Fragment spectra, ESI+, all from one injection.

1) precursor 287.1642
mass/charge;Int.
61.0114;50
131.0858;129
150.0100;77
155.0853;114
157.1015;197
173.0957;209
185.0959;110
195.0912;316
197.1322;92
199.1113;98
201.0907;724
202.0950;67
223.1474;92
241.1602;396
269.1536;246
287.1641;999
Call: Small ions: 157.1015 C12H13+, 131.0858 C10H11+. No confident formula. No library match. Elutes at 3.0 min.

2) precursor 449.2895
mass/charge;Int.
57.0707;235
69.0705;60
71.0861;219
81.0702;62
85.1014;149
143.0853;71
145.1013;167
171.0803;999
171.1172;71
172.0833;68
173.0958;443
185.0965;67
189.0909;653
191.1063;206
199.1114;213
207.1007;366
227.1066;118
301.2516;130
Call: Small ions: 171.1172 C13H15+, 145.1013 C11H13+, 85.1014 C6H13+, 81.0702 C6H9+, 71.0861 C5H11+, 69.0705 C5H9+. No confident formula. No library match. Elutes at 5.4 min.

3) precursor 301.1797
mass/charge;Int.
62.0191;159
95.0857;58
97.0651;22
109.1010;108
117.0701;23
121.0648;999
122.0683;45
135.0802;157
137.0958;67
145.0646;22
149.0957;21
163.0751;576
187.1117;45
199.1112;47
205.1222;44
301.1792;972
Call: Small ions: 121.0648 C8H9O+, 109.1010 C8H13+, 95.0857 C7H11+. No confident formula. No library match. Elutes at 2.8 min.

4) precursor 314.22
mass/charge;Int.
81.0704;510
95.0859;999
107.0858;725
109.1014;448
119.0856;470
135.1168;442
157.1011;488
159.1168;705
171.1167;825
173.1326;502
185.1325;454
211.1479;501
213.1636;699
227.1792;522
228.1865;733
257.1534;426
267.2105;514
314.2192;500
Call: Small ions: 173.1326 C13H17+, 159.1168 C12H15+, 135.1168 C10H15+, 119.0856 C9H11+, 109.1014 C8H13+, 107.0858 C8H11+, 95.0859 C7H11+, 81.0704 C6H9+. No confident formula. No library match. Elutes at 5.5 min.

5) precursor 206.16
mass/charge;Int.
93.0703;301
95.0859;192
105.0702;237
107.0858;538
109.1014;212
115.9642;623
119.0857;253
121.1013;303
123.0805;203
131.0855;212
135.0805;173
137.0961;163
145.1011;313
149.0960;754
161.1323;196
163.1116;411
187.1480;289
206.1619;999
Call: No confident formula. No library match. Elutes at 5.1 min.

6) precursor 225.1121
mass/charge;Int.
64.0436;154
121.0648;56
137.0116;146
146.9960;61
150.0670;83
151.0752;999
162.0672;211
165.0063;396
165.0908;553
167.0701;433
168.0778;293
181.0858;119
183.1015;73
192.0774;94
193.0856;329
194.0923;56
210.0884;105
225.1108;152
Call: Small ions: 121.0648 C8H9O+. No confident formula. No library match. Elutes at 2.8 min.

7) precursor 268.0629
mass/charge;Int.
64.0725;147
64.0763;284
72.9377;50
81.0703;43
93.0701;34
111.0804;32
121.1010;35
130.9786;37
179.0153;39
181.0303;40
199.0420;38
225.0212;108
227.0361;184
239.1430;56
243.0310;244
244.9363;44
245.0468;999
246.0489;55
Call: Reads as iron adduct ion (FeC11H18NO3+). Confidence 0.57. Elutes at 3.6 min.

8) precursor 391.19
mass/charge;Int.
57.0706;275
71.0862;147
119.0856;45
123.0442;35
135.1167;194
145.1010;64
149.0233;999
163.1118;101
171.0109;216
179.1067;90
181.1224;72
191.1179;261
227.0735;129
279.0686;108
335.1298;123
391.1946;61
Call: Small ions: 163.1118 C11H15O+, 149.0233 C8H5O3+, 145.1010 C11H13+, 135.1167 C10H15+, 71.0862 C5H11+. Possible markers: 149.0233 (phthalate). No confident formula. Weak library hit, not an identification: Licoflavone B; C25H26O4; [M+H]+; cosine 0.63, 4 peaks. Elutes at 5.3 min.

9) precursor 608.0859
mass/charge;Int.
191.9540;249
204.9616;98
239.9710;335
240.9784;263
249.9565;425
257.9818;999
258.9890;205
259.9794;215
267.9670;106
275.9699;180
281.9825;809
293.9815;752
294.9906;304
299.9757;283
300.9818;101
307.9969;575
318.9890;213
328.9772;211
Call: Likely inorganic or metal-containing ion. Confidence 0.65. Elutes at 1.7 min.

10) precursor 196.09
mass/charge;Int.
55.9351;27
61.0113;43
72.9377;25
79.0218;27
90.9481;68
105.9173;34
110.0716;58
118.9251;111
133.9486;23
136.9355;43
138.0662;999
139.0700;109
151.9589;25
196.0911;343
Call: Small ions: 110.0716 C5H8N3+. No confident formula. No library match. Elutes at 1.4 min.

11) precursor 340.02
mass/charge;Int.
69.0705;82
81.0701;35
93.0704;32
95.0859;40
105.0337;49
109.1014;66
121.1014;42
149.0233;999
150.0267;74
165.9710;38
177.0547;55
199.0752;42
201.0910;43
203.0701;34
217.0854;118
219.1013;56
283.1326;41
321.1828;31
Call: Small ions: 149.0233 C8H5O3+, 109.1014 C8H13+, 69.0705 C5H9+. Possible markers: 149.0233 (phthalate). No confident formula. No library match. Elutes at 4.2 min.

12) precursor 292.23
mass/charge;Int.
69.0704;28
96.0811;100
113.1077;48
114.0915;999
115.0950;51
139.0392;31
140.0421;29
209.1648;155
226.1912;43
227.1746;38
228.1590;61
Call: No confident formula. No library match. Elutes at 1.6 min.

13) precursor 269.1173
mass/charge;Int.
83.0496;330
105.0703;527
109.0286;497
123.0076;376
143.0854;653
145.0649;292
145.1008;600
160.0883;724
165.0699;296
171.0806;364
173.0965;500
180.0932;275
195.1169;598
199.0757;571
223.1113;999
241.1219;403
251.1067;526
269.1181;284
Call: Small ions: 143.0854 C11H11+, 109.0286 C6H5O2+, 105.0703 C8H9+, 83.0496 C5H7O+. No confident formula. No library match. Elutes at 3.9 min.

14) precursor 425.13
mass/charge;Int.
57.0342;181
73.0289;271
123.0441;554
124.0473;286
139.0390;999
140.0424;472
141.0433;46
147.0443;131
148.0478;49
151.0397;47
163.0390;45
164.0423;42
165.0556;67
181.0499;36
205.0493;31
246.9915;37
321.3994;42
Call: Small ions: 139.0390 C7H7O3+, 123.0441 C7H7O2+, 73.0289 C3H5O2+. No confident formula. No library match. Elutes at 1.3 min.

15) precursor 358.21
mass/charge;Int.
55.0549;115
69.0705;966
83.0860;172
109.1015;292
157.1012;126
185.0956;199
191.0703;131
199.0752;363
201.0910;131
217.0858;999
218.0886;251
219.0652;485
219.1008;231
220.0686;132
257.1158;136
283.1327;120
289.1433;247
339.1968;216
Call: Ion formula probably C22H29O4+. What was isolated is the M+1 isotope of that ion. Confidence 0.89. Elutes at 4.2 min.

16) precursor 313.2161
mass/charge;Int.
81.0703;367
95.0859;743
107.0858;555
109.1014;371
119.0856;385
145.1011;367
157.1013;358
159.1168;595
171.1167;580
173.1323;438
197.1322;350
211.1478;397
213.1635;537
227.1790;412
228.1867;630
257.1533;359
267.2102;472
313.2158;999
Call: Small ions: 173.1323 C13H17+, 171.1167 C13H15+, 159.1168 C12H15+, 157.1013 C12H13+, 145.1011 C11H13+, 119.0856 C9H11+, 109.1014 C8H13+, 107.0858 C8H11+, 95.0859 C7H11+, 81.0703 C6H9+. No confident formula. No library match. Elutes at 5.5 min.

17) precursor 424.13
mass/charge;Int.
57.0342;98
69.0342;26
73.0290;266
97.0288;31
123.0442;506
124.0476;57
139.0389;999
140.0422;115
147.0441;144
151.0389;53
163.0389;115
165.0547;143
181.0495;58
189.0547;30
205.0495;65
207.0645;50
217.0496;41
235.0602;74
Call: Small ions: 151.0389 C8H7O3+, 139.0389 C7H7O3+, 123.0442 C7H7O2+, 73.0290 C3H5O2+. No confident formula. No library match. Elutes at 1.2 min.

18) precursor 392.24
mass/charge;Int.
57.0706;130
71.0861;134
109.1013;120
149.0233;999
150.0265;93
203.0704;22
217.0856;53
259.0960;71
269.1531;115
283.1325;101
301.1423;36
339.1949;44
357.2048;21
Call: Small ions: 149.0233 C8H5O3+, 109.1013 C8H13+, 71.0861 C5H11+. Possible markers: 149.0233 (phthalate). No confident formula. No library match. Elutes at 4.8 min.

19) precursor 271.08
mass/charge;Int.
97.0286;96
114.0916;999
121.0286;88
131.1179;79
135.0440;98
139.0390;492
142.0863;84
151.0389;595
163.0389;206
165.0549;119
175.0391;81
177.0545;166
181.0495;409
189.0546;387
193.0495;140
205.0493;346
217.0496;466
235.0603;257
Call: Small ions: 151.0389 C8H7O3+, 139.0390 C7H7O3+, 97.0286 C5H5O2+. No confident formula. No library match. Elutes at 1.2 min.

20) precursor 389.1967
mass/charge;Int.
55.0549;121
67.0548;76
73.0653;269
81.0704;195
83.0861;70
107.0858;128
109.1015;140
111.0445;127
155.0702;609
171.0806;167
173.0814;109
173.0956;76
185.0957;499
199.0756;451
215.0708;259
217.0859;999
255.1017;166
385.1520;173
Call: Small ions: 173.0814 C8H13O4+, 155.0702 C8H11O3+, 111.0445 C6H7O2+, 109.1015 C8H13+, 107.0858 C8H11+, 83.0861 C6H11+, 81.0704 C6H9+, 73.0653 C4H9O+, 67.0548 C5H7+. No confident formula. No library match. Elutes at 3.5 min.

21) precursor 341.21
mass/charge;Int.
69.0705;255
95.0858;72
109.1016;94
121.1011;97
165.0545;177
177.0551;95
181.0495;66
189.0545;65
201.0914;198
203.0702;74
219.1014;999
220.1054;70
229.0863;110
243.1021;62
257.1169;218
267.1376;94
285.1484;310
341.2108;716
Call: Small ions: 121.1011 C9H13+, 109.1016 C8H13+, 95.0858 C7H11+, 69.0705 C5H9+. No confident formula. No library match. Elutes at 4.3 min.

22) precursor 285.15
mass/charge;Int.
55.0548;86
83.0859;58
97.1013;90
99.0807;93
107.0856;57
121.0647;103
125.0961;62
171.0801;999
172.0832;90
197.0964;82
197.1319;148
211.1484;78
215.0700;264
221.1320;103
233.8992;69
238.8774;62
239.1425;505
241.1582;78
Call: Small ions: 125.0961 C8H13O+, 121.0647 C8H9O+, 107.0856 C8H11+, 99.0807 C6H11O+, 97.1013 C7H13+, 83.0859 C6H11+, 55.0548 C4H7+. No confident formula. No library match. Elutes at 4.0 min.

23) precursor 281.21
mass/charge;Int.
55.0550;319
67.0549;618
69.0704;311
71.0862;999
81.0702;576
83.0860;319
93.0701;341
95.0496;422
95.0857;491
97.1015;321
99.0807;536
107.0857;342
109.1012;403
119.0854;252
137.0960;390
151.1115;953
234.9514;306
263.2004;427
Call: Small ions: 137.0960 C9H13O+, 119.0854 C9H11+, 109.1012 C8H13+, 107.0857 C8H11+, 99.0807 C6H11O+, 97.1015 C7H13+, 95.0857 C7H11+, 95.0496 C6H7O+, 93.0701 C7H9+, 83.0860 C6H11+, 81.0702 C6H9+, 71.0862 C5H11+, 69.0704 C5H9+. No confident formula. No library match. Elutes at 4.9 min.

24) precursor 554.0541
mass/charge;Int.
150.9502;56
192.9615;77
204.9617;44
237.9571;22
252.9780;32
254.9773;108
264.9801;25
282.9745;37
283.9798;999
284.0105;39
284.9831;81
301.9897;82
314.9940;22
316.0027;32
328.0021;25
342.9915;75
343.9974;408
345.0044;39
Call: Likely inorganic or metal-containing ion. Confidence 0.80. Elutes at 1.2 min.

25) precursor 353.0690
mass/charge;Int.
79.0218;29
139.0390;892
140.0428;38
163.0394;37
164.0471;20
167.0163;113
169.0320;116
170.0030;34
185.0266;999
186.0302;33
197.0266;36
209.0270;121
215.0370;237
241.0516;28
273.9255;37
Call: Small ions: 139.0390 C7H7O3+. No confident formula. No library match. Elutes at 1.4 min.

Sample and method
Organism or sample type: Euphorbiaceae
Mass spectrometer: Q-Exactive Plus
Preparation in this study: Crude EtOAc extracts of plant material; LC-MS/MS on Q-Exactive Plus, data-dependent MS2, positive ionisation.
Method: Q-Exactive Plus, ddMS2, positive mode
Material: plant crude extract
Extract: ethyl acetate
Setting: New Caledonia
Study: New Caledonian Euphorbiaceae part2
